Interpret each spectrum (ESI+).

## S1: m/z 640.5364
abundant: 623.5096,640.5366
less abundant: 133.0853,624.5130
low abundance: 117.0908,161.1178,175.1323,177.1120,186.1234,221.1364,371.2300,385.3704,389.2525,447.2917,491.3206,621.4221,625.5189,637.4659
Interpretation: Mass differences fit NH3 to 623.5096. [M+NH4]+ of C34H70O9; probably CCCCCCCCCCCCCCCCCCOCCOCCOCCOCCOCCOCCOCCOCCO or a near isomer. Retention time: 10.1 min.
Candidates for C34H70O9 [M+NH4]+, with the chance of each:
  CCCCCCCCCCCCCCCCCCOCCOCCOCCOCCOCCOCCOCCOCCO, p=0.71
  other, p=0.29

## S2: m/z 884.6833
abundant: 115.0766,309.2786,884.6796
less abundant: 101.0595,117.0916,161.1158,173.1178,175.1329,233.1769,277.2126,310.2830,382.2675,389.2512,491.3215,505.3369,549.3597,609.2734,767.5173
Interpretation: Best ion formula, uncertain: C50H94NO11+. Retention time: 12.2 min.

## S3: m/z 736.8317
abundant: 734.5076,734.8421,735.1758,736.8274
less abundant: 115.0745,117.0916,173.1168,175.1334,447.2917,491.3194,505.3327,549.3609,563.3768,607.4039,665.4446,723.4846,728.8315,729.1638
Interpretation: Fragments with one fitting formula: 117.0916 C6H13O2+. No formula scored well. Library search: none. Retention time: 10.5 min.

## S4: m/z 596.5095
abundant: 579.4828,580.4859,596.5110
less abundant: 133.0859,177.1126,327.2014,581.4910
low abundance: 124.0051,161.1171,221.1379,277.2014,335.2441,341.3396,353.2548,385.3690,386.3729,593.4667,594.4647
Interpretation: Mass differences fit NH3 to 579.4828. C32H70NO8+; most likely C32H66O8 as [M+NH4]+. No structure assigned. Retention time: 10.2 min.
Candidates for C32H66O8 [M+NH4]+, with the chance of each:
  CCCCCCCCCCCCCCCCCCOCCOCCOCCOCCOCCOCCOCCO, p=0.53
  other, p=0.47

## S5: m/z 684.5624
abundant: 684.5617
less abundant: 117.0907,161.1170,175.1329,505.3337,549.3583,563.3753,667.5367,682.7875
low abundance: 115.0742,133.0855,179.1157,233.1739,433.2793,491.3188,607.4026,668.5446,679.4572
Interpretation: Mass differences fit NH3 to 667.5367. Ion formula C36H78NO10+; adduct and structure open. This scan alone may not settle the call. Retention time: 10.1 min.

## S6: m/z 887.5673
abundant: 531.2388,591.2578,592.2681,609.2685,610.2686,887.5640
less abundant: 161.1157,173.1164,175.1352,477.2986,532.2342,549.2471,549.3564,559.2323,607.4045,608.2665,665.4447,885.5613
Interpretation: Best ion formula, uncertain: C55H75N4O6+. Retention time: 11.7 min.
Candidates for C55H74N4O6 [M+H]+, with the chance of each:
  Bacteriochlorophyll B, CC=C1c2cc3[nH]c4c(c3C)C(=O)C(C(=O)OC)c4c3nc(cc4[nH]c(cc(n2)C1C)c(C(C)=O)c4C)C(C)C3CCC(=O)OCC=C(C)CCCC(C)CCCC(C)CCCC(C)C, p=0.14
  C=Cc1c(=CO)c2cc3nc(c4c5nc(cc6[nH]c(cc1[nH]2)c(C)c6CC)=C(C)C5=C(O)C4C(=O)OC)C(CCC(=O)OCC=C(C)CCCC(C)CCCC(C)CCCC(C)C)C3C, p=0.04
  C=Cc1c2[nH]c(c1C)C=C1NC(=C3c4[nH]c(c(C)c4C(=O)C3C(=O)OC)C=c3[nH]c(c(C=O)c3CC)=C2)C(CCC(=O)OCC=C(C)CCCC(C)CCCC(C)CCCC(C)C)C1C, p=0.04
  other, p=0.78

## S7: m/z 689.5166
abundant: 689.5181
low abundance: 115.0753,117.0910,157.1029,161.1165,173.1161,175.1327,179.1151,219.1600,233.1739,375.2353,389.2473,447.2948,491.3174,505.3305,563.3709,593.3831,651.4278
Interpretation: Best ion formula, uncertain: C36H74NaO10+. This ion alone may not settle the call. Retention time: 10.1 min.

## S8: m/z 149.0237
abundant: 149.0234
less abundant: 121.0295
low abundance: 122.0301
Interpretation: Mass differences fit CO to 121.0295. Best ion formula, uncertain: C8H5O3+. This scan alone may not settle the call. Retention time: 10.0 min.

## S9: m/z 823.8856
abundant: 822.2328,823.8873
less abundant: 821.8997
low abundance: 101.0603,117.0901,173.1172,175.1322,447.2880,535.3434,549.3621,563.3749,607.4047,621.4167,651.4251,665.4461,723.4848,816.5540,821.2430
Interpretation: Fragments with one fitting formula: 101.0603 C5H9O2+. No formula scored well. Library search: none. Retention time: 11.5 min.

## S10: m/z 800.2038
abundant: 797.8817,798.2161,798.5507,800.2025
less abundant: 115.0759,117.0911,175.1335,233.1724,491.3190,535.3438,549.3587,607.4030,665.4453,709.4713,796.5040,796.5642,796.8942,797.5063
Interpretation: Fragments with one fitting formula: 115.0759 C6H11O2+. No formula scored well. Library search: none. Retention time: 10.3 min.

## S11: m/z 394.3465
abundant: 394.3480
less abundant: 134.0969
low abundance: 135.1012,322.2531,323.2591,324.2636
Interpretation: [M+H]+ of C28H43N, probably DODPA, CC(C)(C)CC(C)(C)c1ccc(Nc2ccc(C(C)(C)CC(C)(C)C)cc2)cc1. Retention time: 11.0 min.
Candidates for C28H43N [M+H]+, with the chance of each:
  DODPA, CC(C)(C)CC(C)(C)c1ccc(Nc2ccc(C(C)(C)CC(C)(C)C)cc2)cc1, p=0.71
  CCCCCC(C)(C)c1ccc(Nc2ccc(C(C)(C)CCCCC)cc2)cc1, p=0.12
  CCC(C)(C)C(C)(C)c1ccc(Nc2ccc(C(C)(C)C(C)(C)CC)cc2)cc1, p=0.04
  other, p=0.13

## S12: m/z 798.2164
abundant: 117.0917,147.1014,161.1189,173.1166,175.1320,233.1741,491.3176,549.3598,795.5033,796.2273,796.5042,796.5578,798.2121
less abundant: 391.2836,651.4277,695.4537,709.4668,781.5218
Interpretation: Fragments with one fitting formula: 117.0917 C6H13O2+. No formula scored well. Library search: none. Retention time: 10.3 min.

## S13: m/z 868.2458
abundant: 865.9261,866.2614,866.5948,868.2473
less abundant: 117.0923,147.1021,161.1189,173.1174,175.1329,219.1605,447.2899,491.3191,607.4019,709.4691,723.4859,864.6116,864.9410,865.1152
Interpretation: Fragments with one fitting formula: 147.1021 C7H15O3+. No formula scored well. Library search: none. Retention time: 10.7 min.

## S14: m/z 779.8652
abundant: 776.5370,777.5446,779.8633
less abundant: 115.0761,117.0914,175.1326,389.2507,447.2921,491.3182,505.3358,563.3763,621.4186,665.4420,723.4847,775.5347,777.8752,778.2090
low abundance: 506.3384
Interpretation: Fragments with one fitting formula: 117.0914 C6H13O2+, 115.0761 C6H11O2+. No formula scored well. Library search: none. Retention time: 11.9 min.

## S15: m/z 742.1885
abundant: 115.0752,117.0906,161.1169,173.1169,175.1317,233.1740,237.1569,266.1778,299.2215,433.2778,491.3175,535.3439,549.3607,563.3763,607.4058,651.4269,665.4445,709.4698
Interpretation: No formula scored well. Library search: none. Retention time: 10.4 min.

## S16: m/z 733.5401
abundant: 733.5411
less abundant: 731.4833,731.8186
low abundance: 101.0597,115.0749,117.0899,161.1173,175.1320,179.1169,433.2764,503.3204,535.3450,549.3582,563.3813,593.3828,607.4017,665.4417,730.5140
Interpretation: Best ion formula, uncertain: C38H78NaO11+. This ion alone may not settle the call. Retention time: 10.0 min.

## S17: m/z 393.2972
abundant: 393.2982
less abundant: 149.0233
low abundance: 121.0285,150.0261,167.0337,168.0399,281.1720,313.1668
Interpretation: C22H42NaO4+; most likely C22H42O4 as [M+Na]+. No structure assigned. Retention time: 9.9 min.

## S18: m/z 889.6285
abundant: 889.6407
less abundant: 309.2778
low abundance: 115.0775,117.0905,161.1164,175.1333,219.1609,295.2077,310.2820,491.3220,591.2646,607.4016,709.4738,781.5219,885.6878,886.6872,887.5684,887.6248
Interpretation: No formula scored well. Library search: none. Retention time: 12.1 min.

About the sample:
Organism or sample type: Cyanobacteria
MS platform: maXis
Study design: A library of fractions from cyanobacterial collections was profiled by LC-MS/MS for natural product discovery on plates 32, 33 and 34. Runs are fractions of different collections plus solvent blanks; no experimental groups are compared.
Project: Cyanobacteria Plate 32 33 34
